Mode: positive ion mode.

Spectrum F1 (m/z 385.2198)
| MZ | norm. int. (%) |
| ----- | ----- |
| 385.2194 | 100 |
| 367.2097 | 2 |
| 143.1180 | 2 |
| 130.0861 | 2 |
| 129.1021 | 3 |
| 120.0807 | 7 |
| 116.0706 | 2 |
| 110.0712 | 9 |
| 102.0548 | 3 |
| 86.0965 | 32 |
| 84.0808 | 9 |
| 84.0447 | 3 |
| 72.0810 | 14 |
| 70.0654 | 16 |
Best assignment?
Candidate ion formulas, none certain: C16H29N6O5+ (91% of fragment height). Top candidate: [M+H]+ of C16H28N6O5. If C16H29N6O5+: fragments: 367.2097 C16H27N6O4+, 143.1180 C7H15N2O+, 130.0861 C6H12NO2+, 129.1021 C6H13N2O+, 120.0807 C8H10N+, 116.0706 C5H10NO2+, 110.0712 C5H8N3+, 102.0548 C4H8NO2+, 86.0965 C5H12N+, 84.0808 C5H10N+, 84.0447 C4H6NO+, 72.0810 C4H10N+, 70.0654 C4H8N+. Observed at 3.0 min.

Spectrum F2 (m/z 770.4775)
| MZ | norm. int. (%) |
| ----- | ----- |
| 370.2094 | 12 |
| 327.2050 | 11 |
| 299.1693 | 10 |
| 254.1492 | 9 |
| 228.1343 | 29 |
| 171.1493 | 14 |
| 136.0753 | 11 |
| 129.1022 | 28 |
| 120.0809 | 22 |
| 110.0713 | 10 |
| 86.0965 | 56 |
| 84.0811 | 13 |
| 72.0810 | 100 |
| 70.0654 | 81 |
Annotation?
Low-mass fragments fit 171.1493 C9H19N2O+, 129.1022 C6H13N2O+, 120.0809 C8H10N+, 110.0713 C5H8N3+, 86.0965 C5H12N+, 84.0811 C5H10N+, 72.0810 C4H10N+, 70.0654 C4H8N+. Observed at 3.1 min.

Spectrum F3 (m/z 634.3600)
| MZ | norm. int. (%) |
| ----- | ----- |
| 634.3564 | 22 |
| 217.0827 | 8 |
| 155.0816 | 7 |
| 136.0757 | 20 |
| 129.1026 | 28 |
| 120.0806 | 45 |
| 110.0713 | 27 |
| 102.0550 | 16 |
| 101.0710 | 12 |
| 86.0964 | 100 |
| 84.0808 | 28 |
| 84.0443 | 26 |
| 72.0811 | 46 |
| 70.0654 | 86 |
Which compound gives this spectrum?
Low-mass fragments fit 155.0816 C7H11N2O2+, 136.0757 C8H10NO+, 129.1026 C6H13N2O+, 120.0806 C8H10N+, 110.0713 C5H8N3+, 102.0550 C4H8NO2+, 101.0710 C4H9N2O+, 86.0964 C5H12N+, 84.0808 C5H10N+, 84.0443 C4H6NO+, 72.0811 C4H10N+, 70.0654 C4H8N+. Observed at 3.0 min.

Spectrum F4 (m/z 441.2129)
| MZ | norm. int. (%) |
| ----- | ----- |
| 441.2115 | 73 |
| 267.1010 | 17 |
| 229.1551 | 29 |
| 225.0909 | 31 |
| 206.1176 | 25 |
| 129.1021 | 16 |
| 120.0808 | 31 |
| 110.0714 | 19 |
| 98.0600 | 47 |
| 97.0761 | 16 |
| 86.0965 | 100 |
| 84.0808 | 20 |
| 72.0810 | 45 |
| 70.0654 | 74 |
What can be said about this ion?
Candidate ion formulas, none certain: C23H29N4O5+ (100% of fragment height). Top candidate: [M+H]+ of C23H28N4O5. If C23H29N4O5+: assigned ions: 267.1010 C17H15O3+, 229.1551 C11H21N2O3+, 225.0909 C15H13O2+, 206.1176 C12H16NO2+, 129.1021 C6H13N2O+, 120.0808 C8H10N+, 110.0714 C5H8N3+, 98.0600 C5H8NO+, 97.0761 C5H9N2+, 86.0965 C5H12N+, 84.0808 C5H10N+, 72.0810 C4H10N+, 70.0654 C4H8N+. Observed at 3.0 min.

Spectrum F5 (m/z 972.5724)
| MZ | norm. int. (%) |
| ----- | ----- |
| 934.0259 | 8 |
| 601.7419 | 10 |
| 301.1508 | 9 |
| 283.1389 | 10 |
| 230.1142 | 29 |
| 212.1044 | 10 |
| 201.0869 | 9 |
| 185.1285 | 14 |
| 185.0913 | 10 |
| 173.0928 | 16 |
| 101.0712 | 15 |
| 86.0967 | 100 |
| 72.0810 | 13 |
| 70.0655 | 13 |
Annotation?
Low-mass fragments fit 101.0712 C4H9N2O+, 86.0967 C5H12N+, 72.0810 C4H10N+, 70.0655 C4H8N+. Observed at 3.0 min.

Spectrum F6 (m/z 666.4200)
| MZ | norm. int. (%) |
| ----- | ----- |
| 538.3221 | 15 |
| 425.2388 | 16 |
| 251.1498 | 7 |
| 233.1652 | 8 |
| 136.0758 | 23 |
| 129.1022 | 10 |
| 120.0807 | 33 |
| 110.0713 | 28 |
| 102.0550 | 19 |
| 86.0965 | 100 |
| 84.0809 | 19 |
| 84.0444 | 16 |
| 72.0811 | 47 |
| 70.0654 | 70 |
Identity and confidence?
Low-mass fragments fit 136.0758 C8H10NO+, 129.1022 C6H13N2O+, 120.0807 C8H10N+, 110.0713 C5H8N3+, 102.0550 C4H8NO2+, 86.0965 C5H12N+, 84.0809 C5H10N+, 84.0444 C4H6NO+, 72.0811 C4H10N+, 70.0654 C4H8N+. Observed at 2.9 min.

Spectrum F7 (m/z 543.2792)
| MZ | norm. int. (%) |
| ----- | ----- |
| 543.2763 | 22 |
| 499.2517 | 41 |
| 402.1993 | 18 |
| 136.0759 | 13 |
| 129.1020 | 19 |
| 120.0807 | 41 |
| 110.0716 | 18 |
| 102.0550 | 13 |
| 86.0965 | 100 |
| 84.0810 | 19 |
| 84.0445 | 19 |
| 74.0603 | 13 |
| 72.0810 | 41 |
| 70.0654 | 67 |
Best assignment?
Low-mass fragments fit 136.0759 C8H10NO+, 129.1020 C6H13N2O+, 120.0807 C8H10N+, 102.0550 C4H8NO2+, 86.0965 C5H12N+, 84.0810 C5H10N+, 84.0445 C4H6NO+, 74.0603 C3H8NO+, 72.0810 C4H10N+, 70.0654 C4H8N+. Observed at 3.0 min.

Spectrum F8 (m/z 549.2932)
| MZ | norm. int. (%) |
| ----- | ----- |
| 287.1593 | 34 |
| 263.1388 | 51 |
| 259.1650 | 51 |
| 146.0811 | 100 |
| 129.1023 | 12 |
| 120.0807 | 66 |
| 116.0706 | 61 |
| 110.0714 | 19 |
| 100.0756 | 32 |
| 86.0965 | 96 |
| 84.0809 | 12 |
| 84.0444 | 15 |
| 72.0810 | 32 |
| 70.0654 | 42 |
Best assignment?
C27H41N4O8+; most likely C27H40N4O8 as [M+H]+. No structure assigned. Observed at 3.1 min.
Peaks: 70.0654: C4H8N+; 72.0810: C4H10N+; 84.0444: C4H6NO+; 84.0809: C5H10N+; 86.0965: C5H12N+; 100.0756: C5H10NO+; 110.0714: C5H8N3+; 116.0706: C5H10NO2+; 120.0807: C8H10N+; 129.1023: C6H13N2O+; 146.0811: C6H12NO3+; 259.1650: C12H23N2O4+; 263.1388: C14H19N2O3+; 287.1593: C13H23N2O5+

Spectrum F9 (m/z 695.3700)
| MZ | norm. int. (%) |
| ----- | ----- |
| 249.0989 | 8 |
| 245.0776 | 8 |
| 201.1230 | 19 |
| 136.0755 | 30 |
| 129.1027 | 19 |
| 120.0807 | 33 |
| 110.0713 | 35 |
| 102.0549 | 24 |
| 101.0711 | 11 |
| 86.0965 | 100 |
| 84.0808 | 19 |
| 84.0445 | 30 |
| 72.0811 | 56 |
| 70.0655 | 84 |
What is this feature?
Candidate ion formulas, none certain: C30H55N4O14+ (91% of fragment height). Low-mass fragments fit 136.0755 C8H10NO+, 129.1027 C6H13N2O+, 120.0807 C8H10N+, 110.0713 C5H8N3+, 102.0549 C4H8NO2+, 101.0711 C4H9N2O+, 86.0965 C5H12N+, 84.0808 C5H10N+, 84.0445 C4H6NO+, 72.0811 C4H10N+, 70.0655 C4H8N+. Observed at 2.9 min.

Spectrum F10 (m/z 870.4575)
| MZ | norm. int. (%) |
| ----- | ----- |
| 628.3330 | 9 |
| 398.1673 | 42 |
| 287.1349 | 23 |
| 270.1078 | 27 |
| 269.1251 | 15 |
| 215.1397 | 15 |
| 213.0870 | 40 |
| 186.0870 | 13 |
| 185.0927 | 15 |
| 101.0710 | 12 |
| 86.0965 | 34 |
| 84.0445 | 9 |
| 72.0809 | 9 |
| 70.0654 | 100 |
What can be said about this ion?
C38H64N9O14+; most likely C38H63N9O14 as [M+H]+. No structure assigned. Likely class: Polypeptides. Observed at 3.0 min.
Peaks: 70.0654: C4H8N+; 72.0809: C4H10N+; 84.0445: C4H6NO+; 86.0965: C5H12N+; 101.0710: C4H9N2O+; 185.0927: C8H13N2O3+; 186.0870: C7H12N3O3+; 213.0870: C9H13N2O4+; 215.1397: C10H19N2O3+; 270.1078: C11H16N3O5+

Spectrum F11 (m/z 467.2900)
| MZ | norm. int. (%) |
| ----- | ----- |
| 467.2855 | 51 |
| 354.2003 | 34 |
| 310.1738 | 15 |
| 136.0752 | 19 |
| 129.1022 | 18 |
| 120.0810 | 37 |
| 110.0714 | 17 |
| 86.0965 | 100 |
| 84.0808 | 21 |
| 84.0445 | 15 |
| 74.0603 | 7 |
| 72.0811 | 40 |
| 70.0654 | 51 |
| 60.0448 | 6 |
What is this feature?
Low-mass fragments fit 129.1022 C6H13N2O+, 120.0810 C8H10N+, 110.0714 C5H8N3+, 86.0965 C5H12N+, 84.0808 C5H10N+, 84.0445 C4H6NO+, 74.0603 C3H8NO+, 72.0811 C4H10N+, 70.0654 C4H8N+, 60.0448 C2H6NO+. Observed at 3.1 min.

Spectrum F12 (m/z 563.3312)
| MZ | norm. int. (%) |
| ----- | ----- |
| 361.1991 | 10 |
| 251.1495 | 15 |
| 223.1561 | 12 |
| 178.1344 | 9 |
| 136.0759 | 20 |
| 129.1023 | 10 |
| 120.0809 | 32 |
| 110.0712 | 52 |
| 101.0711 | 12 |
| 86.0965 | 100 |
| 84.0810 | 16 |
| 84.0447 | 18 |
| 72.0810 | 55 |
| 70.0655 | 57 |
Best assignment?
Best ion formula, uncertain: C26H43N8O6+. Another ion of the same compound would help confirm this. Observed at 3.2 min.
Peaks: 70.0655: C4H8N+; 72.0810: C4H10N+; 84.0447: C4H6NO+; 84.0810: C5H10N+; 86.0965: C5H12N+; 101.0711: C4H9N2O+; 110.0712: C5H8N3+; 120.0809: C8H10N+; 129.1023: C6H13N2O+; 136.0759: C8H10NO+; 178.1344: C10H16N3+; 223.1561: C11H19N4O+; 361.1991: C17H25N6O3+

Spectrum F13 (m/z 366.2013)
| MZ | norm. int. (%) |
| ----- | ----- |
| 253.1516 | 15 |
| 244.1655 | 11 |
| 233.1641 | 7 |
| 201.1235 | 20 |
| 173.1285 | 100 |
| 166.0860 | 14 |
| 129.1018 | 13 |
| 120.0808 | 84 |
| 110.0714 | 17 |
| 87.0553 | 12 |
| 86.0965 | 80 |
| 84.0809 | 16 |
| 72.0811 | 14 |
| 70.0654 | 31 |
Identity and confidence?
Tentatively Ser-Leu-Phe, CC(C)CC(NC(=O)C(N)CO)C(=O)NC(Cc1ccccc1)C(=O)O or a related isomer (C18H27N3O5, [M+H]+). Observed at 3.0 min.
Structure candidates for C18H27N3O5 [M+H]+, most likely first: Ser-Leu-Phe, CC(C)CC(NC(=O)C(N)CO)C(=O)NC(Cc1ccccc1)C(=O)O, p=26%; Ser-Ile-Phe, CCC(C)C(NC(=O)C(N)CO)C(=O)NC(Cc1ccccc1)C(=O)O, p=7%; something else, p=67%
Peaks: 70.0654: C4H8N+; 72.0811: C4H10N+; 84.0809: C5H10N+; 86.0965: C5H12N+; 87.0553: C3H7N2O+; 110.0714: C5H8N3+; 120.0808: C8H10N+; 129.1018: C6H13N2O+; 166.0860: C9H12NO2+; 173.1285: C8H17N2O2+ (loss of C10H11NO3); 201.1235: C9H17N2O3+ (loss of C9H11NO2); 233.1641: C14H21N2O+ (loss of C4H7NO4); 244.1655: C11H22N3O3+ (loss of C7H6O2)

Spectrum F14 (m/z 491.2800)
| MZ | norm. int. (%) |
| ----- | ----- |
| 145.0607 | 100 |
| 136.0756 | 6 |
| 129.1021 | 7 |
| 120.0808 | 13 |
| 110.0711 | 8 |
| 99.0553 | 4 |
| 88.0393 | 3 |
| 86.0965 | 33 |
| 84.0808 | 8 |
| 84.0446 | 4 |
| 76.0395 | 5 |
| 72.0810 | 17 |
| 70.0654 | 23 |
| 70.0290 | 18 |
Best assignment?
Low-mass fragments fit 145.0607 C5H9N2O3+, 136.0756 C8H10NO+, 129.1021 C6H13N2O+, 120.0808 C8H10N+, 110.0711 C5H8N3+, 86.0965 C5H12N+, 84.0808 C5H10N+, 76.0395 C2H6NO2+, 72.0810 C4H10N+, 70.0654 C4H8N+, 70.0290 C3H4NO+. Observed at 3.0 min.

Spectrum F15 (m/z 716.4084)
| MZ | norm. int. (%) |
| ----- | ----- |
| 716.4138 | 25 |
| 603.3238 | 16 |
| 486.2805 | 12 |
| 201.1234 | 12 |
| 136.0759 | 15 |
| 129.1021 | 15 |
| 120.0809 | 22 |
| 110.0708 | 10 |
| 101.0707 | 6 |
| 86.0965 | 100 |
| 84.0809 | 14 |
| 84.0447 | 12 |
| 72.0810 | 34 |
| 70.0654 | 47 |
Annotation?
C32H55N9NaO8+; most likely C32H55N9O8 as [M+Na]+. No structure assigned. Another ion of the same compound would help confirm this. Observed at 3.1 min.
Peaks: 70.0654: C4H8N+; 72.0810: C4H10N+; 84.0447: C4H6NO+; 84.0809: C5H10N+; 86.0965: C5H12N+; 101.0707: C4H9N2O+; 110.0708: C5H8N3+; 120.0809: C8H10N+; 129.1021: C6H13N2O+; 136.0759: C8H10NO+; 201.1234: C9H17N2O3+; 716.4138: C32H55N9NaO8+ (precursor)

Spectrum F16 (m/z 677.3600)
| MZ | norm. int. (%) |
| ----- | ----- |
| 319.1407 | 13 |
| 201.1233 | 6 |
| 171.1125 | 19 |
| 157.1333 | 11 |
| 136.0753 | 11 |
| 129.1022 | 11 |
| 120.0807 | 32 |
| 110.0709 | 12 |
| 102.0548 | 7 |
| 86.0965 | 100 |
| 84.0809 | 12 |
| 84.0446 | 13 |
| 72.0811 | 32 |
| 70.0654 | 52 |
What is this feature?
Candidate ion formulas, none certain: C30H53N4O13+ (97% of fragment height). Low-mass fragments fit 157.1333 C8H17N2O+, 129.1022 C6H13N2O+, 120.0807 C8H10N+, 110.0709 C5H8N3+, 102.0548 C4H8NO2+, 86.0965 C5H12N+, 84.0809 C5H10N+, 84.0446 C4H6NO+, 72.0811 C4H10N+, 70.0654 C4H8N+. Observed at 2.9 min.

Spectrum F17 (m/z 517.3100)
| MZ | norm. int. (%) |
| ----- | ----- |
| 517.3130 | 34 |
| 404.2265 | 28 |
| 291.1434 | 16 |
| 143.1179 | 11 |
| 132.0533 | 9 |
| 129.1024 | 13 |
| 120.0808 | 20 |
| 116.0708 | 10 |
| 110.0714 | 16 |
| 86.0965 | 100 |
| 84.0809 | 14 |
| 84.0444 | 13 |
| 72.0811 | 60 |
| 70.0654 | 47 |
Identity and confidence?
C24H42N6NaO5+; most likely C24H42N6O5 as [M+Na]+. No structure assigned. Another ion of the same compound would help confirm this. Observed at 2.9 min.
Peaks: 70.0654: C4H8N+; 72.0811: C4H10N+; 84.0444: C4H6NO+; 84.0809: C5H10N+; 86.0965: C5H12N+; 110.0714: C5H8N3+; 116.0708: C5H10NO2+; 120.0808: C8H10N+; 129.1024: C6H13N2O+; 132.0533: C5H7N3Na+; 143.1179: C7H15N2O+; 291.1434: C12H20N4NaO3+; 404.2265: C18H31N5NaO4+ (loss of C6H11NO); 517.3130: C24H42N6NaO5+ (precursor)

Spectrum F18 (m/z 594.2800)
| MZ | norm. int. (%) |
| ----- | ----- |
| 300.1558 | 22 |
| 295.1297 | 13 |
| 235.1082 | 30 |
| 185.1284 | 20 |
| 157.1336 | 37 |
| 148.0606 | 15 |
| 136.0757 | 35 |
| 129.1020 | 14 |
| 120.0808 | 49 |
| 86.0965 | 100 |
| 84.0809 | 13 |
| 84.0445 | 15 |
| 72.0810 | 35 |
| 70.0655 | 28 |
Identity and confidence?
Best ion formula, uncertain: C24H45N6O7S2+. The selected precursor is its M+1 isotope peak. Observed at 2.8 min.

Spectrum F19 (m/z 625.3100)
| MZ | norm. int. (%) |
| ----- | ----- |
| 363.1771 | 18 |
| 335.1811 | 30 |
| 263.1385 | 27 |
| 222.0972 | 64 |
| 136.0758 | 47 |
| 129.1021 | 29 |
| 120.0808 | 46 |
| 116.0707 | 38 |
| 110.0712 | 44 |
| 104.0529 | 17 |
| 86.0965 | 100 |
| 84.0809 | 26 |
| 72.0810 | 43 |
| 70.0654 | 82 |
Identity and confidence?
Best ion formula, uncertain: C29H45N4O11+. Observed at 3.1 min.
Peaks: 70.0654: C4H8N+; 72.0810: C4H10N+; 84.0809: C5H10N+; 86.0965: C5H12N+; 110.0712: C5H8N3+; 116.0707: C5H10NO2+; 120.0808: C8H10N+; 129.1021: C6H13N2O+; 136.0758: C8H10NO+; 222.0972: C8H16NO6+; 263.1385: C14H19N2O3+; 335.1811: C14H27N2O7+; 363.1771: C15H27N2O8+

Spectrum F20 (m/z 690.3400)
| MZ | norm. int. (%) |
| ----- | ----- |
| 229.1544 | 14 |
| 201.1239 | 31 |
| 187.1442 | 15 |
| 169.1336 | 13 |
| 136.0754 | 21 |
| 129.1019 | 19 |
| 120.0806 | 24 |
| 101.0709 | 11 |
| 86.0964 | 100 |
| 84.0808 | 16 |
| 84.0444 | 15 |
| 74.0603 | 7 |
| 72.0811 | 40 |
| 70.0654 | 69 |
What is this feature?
Low-mass fragments fit 169.1336 C9H17N2O+, 136.0754 C8H10NO+, 120.0806 C8H10N+, 101.0709 C4H9N2O+, 86.0964 C5H12N+, 84.0808 C5H10N+, 84.0444 C4H6NO+, 74.0603 C3H8NO+, 72.0811 C4H10N+, 70.0654 C4H8N+. Observed at 3.1 min.

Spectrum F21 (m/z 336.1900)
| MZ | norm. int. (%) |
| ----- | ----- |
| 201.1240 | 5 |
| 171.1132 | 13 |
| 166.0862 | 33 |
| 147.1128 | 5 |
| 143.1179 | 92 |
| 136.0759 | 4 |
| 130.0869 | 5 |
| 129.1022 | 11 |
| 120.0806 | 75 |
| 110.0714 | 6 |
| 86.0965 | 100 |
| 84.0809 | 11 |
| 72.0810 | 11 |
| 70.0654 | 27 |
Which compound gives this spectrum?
Tentatively Gly-Leu-Phe, CC(C)CC(NC(=O)CN)C(=O)NC(Cc1ccccc1)C(=O)O or a related isomer (C17H25N3O4, [M+H]+). Observed at 3.0 min.
Structure candidates for C17H25N3O4 [M+H]+, most likely first: Gly-Ile-Phe, CCC(C)C(NC(=O)CN)C(=O)NC(Cc1ccccc1)C(=O)O, p=22%; Gly-Leu-Phe, CC(C)CC(NC(=O)CN)C(=O)NC(Cc1ccccc1)C(=O)O, p=19%; something else, p=59%
Peaks: 70.0654: C4H8N+; 72.0810: C4H10N+; 84.0809: C5H10N+; 86.0965: C5H12N+; 110.0714: C5H8N3+; 120.0806: C8H10N+; 129.1022: C6H13N2O+; 130.0869: C6H12NO2+; 136.0759: C8H10NO+; 143.1179: C7H15N2O+ (loss of C10H11NO3); 147.1128: C6H15N2O2+ (loss of C11H11NO2); 166.0862: C9H12NO2+ (loss of C8H14N2O2); 171.1132: C8H15N2O2+ (loss of C9H11NO2); 201.1240: C9H17N2O3+ (loss of C8H9NO)

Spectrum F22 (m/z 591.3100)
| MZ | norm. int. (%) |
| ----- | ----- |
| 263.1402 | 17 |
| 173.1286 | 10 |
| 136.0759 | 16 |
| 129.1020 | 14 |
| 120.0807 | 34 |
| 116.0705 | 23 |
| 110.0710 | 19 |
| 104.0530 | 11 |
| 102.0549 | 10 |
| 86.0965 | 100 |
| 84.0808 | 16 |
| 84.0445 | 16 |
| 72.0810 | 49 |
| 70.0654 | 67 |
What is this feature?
Candidate ion formulas, none certain: C31H47N2O7S+ (92% of fragment height). Low-mass fragments fit 173.1286 C8H17N2O2+, 136.0759 C8H10NO+, 129.1020 C6H13N2O+, 120.0807 C8H10N+, 116.0705 C5H10NO2+, 110.0710 C5H8N3+, 102.0549 C4H8NO2+, 86.0965 C5H12N+, 84.0808 C5H10N+, 84.0445 C4H6NO+, 72.0810 C4H10N+, 70.0654 C4H8N+. Observed at 3.1 min.

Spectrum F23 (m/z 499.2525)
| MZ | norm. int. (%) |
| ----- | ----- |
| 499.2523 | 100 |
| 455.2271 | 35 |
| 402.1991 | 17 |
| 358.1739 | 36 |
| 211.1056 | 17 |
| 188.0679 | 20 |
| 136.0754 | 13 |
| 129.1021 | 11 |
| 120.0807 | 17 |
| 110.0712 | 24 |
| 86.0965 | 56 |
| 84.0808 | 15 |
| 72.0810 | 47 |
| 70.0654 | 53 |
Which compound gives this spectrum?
C24H36N4NaO6+; most likely C24H36N4O6 as [M+Na]+. No structure assigned. This scan alone may not settle the call. Observed at 3.0 min.
Structure candidates for C24H36N4O6 [M+Na]+, most likely first: CCC(C)C(N)C(=O)NC(C(=O)NC(Cc1ccccc1)C(=O)N1CCCC1C(=O)O)C(C)O (in silico), p=8%; CCC(C)C(NC(=O)C(N)C(C)O)C(=O)NC(Cc1ccccc1)C(=O)N1CCCC1C(=O)O (in silico), p=3%; something else, p=89%
Peaks: 70.0654: C4H8N+; 72.0810: C4H10N+; 84.0808: C5H10N+; 86.0965: C5H12N+; 110.0712: C5H8N3+; 120.0807: C8H10N+; 129.1021: C6H13N2O+; 136.0754: C8H10NO+; 188.0679: C9H11NNaO2+; 211.1056: C8H16N2NaO3+; 358.1739: C17H25N3NaO4+ (loss of C7H11NO2); 402.1991: C19H29N3NaO5+ (loss of C5H7NO); 499.2523: C24H36N4NaO6+ (precursor)

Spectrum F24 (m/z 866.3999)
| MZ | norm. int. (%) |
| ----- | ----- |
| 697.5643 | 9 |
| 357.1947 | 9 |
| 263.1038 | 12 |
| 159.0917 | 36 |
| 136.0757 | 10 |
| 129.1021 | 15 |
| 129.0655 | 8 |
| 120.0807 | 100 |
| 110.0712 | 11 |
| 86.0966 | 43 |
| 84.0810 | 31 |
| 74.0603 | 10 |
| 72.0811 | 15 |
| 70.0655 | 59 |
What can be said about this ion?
C41H56N9O12+; most likely C41H55N9O12 as [M+H]+. No structure assigned. Observed at 3.1 min.
Structure candidates for C41H55N9O12 [M+H]+, most likely first: CC(=O)NC(C)C(=O)NC(Cc1ccccc1)C(=O)NC(CC(=O)O)C(=O)NCC(=O)NC(C(=O)NC(Cc1c[nH]c2ccccc12)C(=O)NC(CCCCN)C(=O)O)C(C)O (in silico), p=12%; something else, p=88%
Peaks: 70.0655: C4H8N+; 72.0811: C4H10N+; 74.0603: C3H8NO+; 84.0810: C5H10N+; 86.0966: C5H12N+; 110.0712: C5H8N3+; 120.0807: C8H10N+; 129.0655: C5H9N2O2+; 129.1021: C6H13N2O+; 136.0757: C8H10NO+; 159.0917: C10H11N2+

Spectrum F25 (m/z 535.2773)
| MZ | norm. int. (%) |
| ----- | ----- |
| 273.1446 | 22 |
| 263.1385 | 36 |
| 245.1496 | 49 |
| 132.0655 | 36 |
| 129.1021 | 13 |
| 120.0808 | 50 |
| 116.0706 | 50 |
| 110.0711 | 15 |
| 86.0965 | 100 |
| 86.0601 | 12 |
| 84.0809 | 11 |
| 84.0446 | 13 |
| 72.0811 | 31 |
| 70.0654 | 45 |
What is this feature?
Candidate ion formulas, none certain: C24H44N2O9P+ (96% of fragment height). Low-mass fragments fit 132.0655 C5H10NO3+, 129.1021 C6H13N2O+, 120.0808 C8H10N+, 116.0706 C5H10NO2+, 110.0711 C5H8N3+, 86.0965 C5H12N+, 86.0601 C4H8NO+, 84.0809 C5H10N+, 84.0446 C4H6NO+, 72.0811 C4H10N+, 70.0654 C4H8N+. Observed at 3.1 min.

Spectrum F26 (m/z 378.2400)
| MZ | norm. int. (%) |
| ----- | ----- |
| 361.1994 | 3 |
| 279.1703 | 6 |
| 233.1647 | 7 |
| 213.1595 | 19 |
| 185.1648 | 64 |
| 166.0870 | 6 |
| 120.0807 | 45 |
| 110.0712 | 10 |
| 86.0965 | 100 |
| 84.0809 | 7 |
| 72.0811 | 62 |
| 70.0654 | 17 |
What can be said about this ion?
Tentatively Val-Ile-Phe, CCC(C)C(NC(=O)C(N)C(C)C)C(=O)NC(Cc1ccccc1)C(=O)O or a related isomer (C20H31N3O4, [M+H]+). Observed at 3.1 min.
Structure candidates for C20H31N3O4 [M+H]+, most likely first: Val-Leu-Phe, CC(C)CC(NC(=O)C(N)C(C)C)C(=O)NC(Cc1ccccc1)C(=O)O, p=19%; Val-Ile-Phe, CCC(C)C(NC(=O)C(N)C(C)C)C(=O)NC(Cc1ccccc1)C(=O)O, p=8%; something else, p=73%
Peaks: 70.0654: C4H8N+; 72.0811: C4H10N+; 84.0809: C5H10N+; 86.0965: C5H12N+; 110.0712: C5H8N3+; 120.0807: C8H10N+; 166.0870: C9H12NO2+; 185.1648: C10H21N2O+ (loss of C10H11NO3); 213.1595: C11H21N2O2+ (loss of C9H11NO2); 233.1647: C14H21N2O+ (loss of C6H11NO3); 279.1703: C15H23N2O3+ (loss of C5H9NO)

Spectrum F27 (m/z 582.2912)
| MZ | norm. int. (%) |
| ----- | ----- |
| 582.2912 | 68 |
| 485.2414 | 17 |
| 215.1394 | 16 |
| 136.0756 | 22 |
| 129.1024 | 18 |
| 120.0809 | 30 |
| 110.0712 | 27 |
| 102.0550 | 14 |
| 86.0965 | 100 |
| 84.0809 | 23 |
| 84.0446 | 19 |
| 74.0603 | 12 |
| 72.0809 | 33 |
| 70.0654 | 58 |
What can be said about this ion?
C25H45N5NaO7S+; most likely C25H45N5O7S as [M+Na]+. No structure assigned. Another ion of the same compound would help confirm this. Observed at 3.0 min.
Peaks: 70.0654: C4H8N+; 72.0809: C4H10N+; 74.0603: C3H8NO+; 84.0446: C4H6NO+; 84.0809: C5H10N+; 86.0965: C5H12N+; 102.0550: C4H8NO2+; 110.0712: C5H8N3+; 120.0809: C8H10N+; 129.1024: C6H13N2O+; 136.0756: C8H10NO+; 215.1394: C10H19N2O3+; 582.2912: C25H45N5NaO7S+ (precursor)

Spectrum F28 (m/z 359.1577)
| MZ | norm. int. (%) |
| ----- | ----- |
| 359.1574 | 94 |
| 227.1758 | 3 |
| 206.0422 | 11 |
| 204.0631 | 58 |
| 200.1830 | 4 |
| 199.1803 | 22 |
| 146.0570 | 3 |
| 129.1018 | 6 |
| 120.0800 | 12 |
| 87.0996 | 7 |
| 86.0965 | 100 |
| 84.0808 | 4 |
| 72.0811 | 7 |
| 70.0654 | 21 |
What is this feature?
C17H24N2NaO5+; most likely C17H24N2O5 as [M+Na]+. No structure assigned. Observed at 3.1 min.
Peaks: 70.0654: C4H8N+; 72.0811: C4H10N+; 84.0808: C5H10N+; 86.0965: C5H12N+; 120.0800: C8H10N+; 129.1018: C6H13N2O+; 204.0631: C9H11NNaO3+ (loss of C8H13NO2); 206.0422: C8H9NNaO4+ (loss of C9H15NO); 359.1574: C17H24N2NaO5+ (precursor)

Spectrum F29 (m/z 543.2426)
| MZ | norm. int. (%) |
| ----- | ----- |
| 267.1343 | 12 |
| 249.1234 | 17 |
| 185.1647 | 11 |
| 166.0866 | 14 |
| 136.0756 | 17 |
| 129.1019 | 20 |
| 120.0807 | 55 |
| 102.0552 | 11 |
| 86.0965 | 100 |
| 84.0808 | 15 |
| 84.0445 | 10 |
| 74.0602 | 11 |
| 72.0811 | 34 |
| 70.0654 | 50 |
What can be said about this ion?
Best ion formula, uncertain: C27H35N4O8+. Observed at 2.9 min.
Peaks: 70.0654: C4H8N+; 72.0811: C4H10N+; 74.0602: C3H8NO+; 84.0445: C4H6NO+; 84.0808: C5H10N+; 86.0965: C5H12N+; 102.0552: C4H8NO2+; 120.0807: C8H10N+; 129.1019: C6H13N2O+; 136.0756: C8H10NO+; 166.0866: C9H12NO2+; 185.1647: C10H21N2O+; 249.1234: C13H17N2O3+; 267.1343: C13H19N2O4+

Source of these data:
Species: Mus musculus
Acquired on: Q Exactive
Preparation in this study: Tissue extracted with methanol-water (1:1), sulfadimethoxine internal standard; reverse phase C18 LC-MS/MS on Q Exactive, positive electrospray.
Extract: methanol-water (1:1)
Method: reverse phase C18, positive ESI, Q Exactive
Material: caecum
Title: ABX 3D Mouse Plates 1-16
